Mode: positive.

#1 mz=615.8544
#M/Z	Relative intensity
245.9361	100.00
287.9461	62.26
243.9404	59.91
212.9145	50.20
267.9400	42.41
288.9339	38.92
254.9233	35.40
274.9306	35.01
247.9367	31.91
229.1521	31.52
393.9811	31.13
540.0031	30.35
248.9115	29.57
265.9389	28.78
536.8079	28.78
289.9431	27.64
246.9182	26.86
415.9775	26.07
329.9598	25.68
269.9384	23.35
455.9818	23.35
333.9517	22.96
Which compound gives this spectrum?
Reads as inorganic or metal-containing ion. Estimated probability 0.65. tR 3.1 min.

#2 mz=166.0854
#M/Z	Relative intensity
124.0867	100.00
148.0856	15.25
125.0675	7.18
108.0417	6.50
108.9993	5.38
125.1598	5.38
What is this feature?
Ion formula probably C9H12NO2+. A better scan would help confirm this. Much of the strong signal is not assigned to this ion. tR 7.3 min.

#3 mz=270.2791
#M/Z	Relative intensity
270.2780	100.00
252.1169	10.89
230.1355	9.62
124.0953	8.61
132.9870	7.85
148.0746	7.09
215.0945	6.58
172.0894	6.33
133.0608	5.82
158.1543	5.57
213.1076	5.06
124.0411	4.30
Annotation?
Ion formula probably C17H36NO+. tR 8.5 min.

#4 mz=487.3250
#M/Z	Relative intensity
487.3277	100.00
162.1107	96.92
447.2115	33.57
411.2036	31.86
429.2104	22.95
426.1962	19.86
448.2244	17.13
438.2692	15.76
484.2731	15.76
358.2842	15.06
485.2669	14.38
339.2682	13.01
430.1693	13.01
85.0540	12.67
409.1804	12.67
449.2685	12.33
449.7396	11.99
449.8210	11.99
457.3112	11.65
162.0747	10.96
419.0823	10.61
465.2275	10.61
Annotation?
No annotation. tR 5.2 min.

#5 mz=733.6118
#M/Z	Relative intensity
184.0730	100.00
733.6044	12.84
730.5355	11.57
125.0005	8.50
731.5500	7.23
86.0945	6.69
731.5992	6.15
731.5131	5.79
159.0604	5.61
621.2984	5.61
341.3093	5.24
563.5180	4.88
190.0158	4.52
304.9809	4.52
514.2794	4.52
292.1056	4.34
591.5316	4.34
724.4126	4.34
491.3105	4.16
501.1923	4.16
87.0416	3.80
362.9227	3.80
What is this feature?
Ion formula probably C41H84N2O6P+. What was isolated is the M+2 isotope of that ion. Estimated probability 0.84. tR 6.9 min.

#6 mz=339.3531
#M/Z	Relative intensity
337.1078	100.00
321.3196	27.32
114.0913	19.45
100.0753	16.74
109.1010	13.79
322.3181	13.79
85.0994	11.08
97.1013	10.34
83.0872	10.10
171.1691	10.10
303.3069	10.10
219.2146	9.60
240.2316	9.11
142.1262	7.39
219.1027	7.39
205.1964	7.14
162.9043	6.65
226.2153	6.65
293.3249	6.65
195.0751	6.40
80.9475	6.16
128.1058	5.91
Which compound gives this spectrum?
Low-mass fragments fit 114.0913 C6H12NO+, 109.1010 C8H13+, 97.1013 C7H13+. tR 8.3 min.

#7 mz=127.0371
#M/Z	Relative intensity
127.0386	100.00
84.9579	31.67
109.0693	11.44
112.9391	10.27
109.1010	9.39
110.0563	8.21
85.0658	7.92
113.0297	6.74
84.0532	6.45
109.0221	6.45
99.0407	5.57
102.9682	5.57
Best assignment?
Reads as inorganic or metal-containing ion. A better scan would help confirm this. Estimated probability 0.73. tR 3.0 min.

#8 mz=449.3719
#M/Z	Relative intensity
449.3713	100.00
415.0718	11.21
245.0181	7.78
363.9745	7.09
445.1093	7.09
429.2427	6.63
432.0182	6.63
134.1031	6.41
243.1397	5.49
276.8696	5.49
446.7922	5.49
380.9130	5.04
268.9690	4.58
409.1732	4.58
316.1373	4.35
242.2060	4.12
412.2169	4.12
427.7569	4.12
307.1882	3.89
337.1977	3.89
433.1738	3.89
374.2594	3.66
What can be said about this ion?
Composition C25H50N2NaO3+; not identified further. Another ion of the same compound would help confirm this. tR 5.8 min.

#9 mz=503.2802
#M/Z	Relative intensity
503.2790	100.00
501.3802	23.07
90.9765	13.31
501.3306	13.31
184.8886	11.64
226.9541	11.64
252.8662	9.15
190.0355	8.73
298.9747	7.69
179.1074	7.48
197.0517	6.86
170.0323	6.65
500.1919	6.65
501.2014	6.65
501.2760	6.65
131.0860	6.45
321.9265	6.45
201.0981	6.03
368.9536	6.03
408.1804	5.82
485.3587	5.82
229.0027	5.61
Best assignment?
Low-mass fragments fit 131.0860 C10H11+. tR 9.3 min.

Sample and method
Source: Homo sapiens
Mass spectrometer: impact
Study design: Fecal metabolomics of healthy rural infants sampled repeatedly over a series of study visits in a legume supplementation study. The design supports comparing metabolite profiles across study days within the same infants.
Material: feces
Method: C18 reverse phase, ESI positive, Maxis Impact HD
Clinical group: healthy
Time: day 0
Extract: ethanol-water (9:1)
Dataset: Malawi Legume Study
Tags: Stool, metabolomics
